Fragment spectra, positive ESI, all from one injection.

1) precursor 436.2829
91.0542|100 (C7H7+)
89.0597|13
95.0856|9 (C7H11+)
195.1231|6
117.9744|5
136.0768|5
Annotation?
Tentatively the lipid LPE 16:0 (C21H44NO7P, [M+H-H2O]+). This scan alone may not settle the call. RT = 10.3 min

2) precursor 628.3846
89.0592|100
133.0854|69
105.0694|48 (C8H9+)
415.2538|28
368.3521|18 (C23H46NO2+)
177.1117|13
225.1271|11 (C16H17O+)
121.0643|10 (C8H9O+)
87.0436|9 (C4H7O2+)
269.1537|8 (C18H21O2+)
Annotation?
Best ion formula, uncertain: C36H54NO8+. RT = 10.3 min

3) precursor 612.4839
368.3523|100 (C23H46NO2+)
311.2946|27 (C20H39O2+)
123.1163|24 (C9H15+)
612.4888|21 (precursor)
102.0909|14 (C5H12NO+)
89.0593|9
81.0695|7 (C6H9+)
145.0492|5 (C6H9O4+)
133.0854|5
255.2311|4 (C16H31O2+)
What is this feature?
Best ion formula, uncertain: C35H66NO7+. RT = 10.4 min.
Structure candidates for C35H65NO7 [M+H]+, most likely first: 0.20 CCCCCCCCCCCCCCCCCC(=O)OCCN1C(C)(C)CC(OC(=O)CCC(=O)OCCO)CC1(C)C (in silico); 0.80 not listed

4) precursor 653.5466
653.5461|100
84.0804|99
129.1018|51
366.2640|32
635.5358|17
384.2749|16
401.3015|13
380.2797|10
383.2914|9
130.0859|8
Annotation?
Losses from the precursor: H2O to 635.5358. Tentative formulas, best first: C38H73N2O6+ 0.77. If right, neutral C38H72N2O6, [M+H]+. Under C38H73N2O6+: peaks explained: 635.5358 C38H71N2O5+, 401.3015 C21H41N2O5+, 384.2749 C21H38NO5+, 383.2914 C21H39N2O4+, 380.2797 C22H38NO4+, 366.2640 C21H36NO4+, 130.0859 C6H12NO2+, 129.1018 C6H13N2O+, 84.0804 C5H10N+. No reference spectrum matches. RT = 10.4 min

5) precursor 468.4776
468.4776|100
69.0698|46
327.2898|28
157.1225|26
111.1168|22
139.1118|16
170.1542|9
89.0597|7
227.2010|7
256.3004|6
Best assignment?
Small ions: 170.1542 C10H20NO+, 157.1225 C9H17O2+, 139.1118 C9H15O+, 111.1168 C8H15+, 89.0597 C4H9O2+, 69.0698 C5H9+. Possible markers: 89.0597 (polyethylene glycol unit). No confident formula. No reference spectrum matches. RT = 10.4 min

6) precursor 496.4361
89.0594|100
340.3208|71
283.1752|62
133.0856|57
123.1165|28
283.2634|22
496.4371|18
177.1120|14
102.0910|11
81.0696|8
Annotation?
Small ions: 123.1165 C9H15+, 89.0594 C4H9O2+, 81.0696 C6H9+. Possible markers: 89.0594 (polyethylene glycol unit). No confident formula. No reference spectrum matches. RT = 10.4 min

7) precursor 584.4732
89.0593|100 (C4H9O2+)
133.0854|59 (C6H13O3+)
371.2275|41 (C16H35O9+)
177.1118|14 (C8H17O4+)
87.0436|5 (C4H7O2+)
283.1752|4 (C12H27O7+)
327.2011|4
197.1892|4
What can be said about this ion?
[M+NH4]+ of C30H62O9; a weak lead is CCCCCCCCCCCCCCOCCOCCOCCOCCOCCOCCOCCOCCO or something close to it. Class: Organooxygen compounds. RT = 10.4 min.
Structure candidates for C30H62O9 [M+NH4]+, most likely first: 0.59 CCCCCCCCCCCCCCOCCOCCOCCOCCOCCOCCOCCOCCO; 0.41 not listed

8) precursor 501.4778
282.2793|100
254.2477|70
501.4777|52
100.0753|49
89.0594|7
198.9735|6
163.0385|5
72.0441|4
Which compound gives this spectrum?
Tentative formulas, best first: C33H61N2O+ 0.66. If right, neutral C33H60N2O, [M+H]+. Under C33H61N2O+: fragments: 282.2793 C18H36NO+, 254.2477 C16H32NO+, 100.0753 C5H10NO+, 72.0441 C3H6NO+. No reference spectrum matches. RT = 10.4 min

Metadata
Species: Streptomyces coelicolor
Acquired on: Orbitrap ID-X
Preparation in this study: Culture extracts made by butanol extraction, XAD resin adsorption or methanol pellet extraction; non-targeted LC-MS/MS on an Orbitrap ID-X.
Study design: Lasso peptide biosynthetic gene clusters were expressed in heterologous hosts (Burkholderia, Escherichia coli, Streptomyces coelicolor). Cultures were grown in different media and extracted with several methods, with empty-vector strains as controls.
Run details: method: Orbitrap ID-X LC-MS/MS; extract: butanol
Project: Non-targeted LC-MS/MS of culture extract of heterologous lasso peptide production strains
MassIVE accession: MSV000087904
